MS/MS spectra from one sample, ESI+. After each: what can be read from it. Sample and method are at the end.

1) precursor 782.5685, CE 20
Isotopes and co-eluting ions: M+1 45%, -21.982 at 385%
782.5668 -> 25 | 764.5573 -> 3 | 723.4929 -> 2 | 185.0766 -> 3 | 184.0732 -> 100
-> Best ion formula, uncertain: C42H82NNaO8P+. This ion alone may not settle the call. Retention time: 14.4 min.

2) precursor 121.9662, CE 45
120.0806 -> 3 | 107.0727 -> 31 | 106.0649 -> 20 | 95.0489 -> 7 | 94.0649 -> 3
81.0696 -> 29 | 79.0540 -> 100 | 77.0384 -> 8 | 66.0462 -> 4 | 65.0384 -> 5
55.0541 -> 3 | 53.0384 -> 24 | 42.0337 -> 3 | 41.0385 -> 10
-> Formula: undetermined. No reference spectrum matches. The spectrum may be mixed. Retention time: 14.7 min.

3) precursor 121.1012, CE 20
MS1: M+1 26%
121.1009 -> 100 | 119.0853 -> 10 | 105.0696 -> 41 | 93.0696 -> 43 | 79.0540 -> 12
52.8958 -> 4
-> Precursor loses C2H4 to 93.0696, C3H6 to 79.0540. Small ions: 119.0853 C9H11+, 105.0696 C8H9+, 93.0696 C7H9+, 79.0540 C6H7+. Formula: undetermined. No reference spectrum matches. Retention time: 14.9 min.

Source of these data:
Organism: Homo sapiens
MS platform: Thermo Orbitrap Fusion Lumos Tribrid
Treatment: untreated control
Material: CAR-T cells
Health: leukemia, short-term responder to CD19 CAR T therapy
Method: reversed-phase positive mode
This injection: outcome: Short term responders
Dataset: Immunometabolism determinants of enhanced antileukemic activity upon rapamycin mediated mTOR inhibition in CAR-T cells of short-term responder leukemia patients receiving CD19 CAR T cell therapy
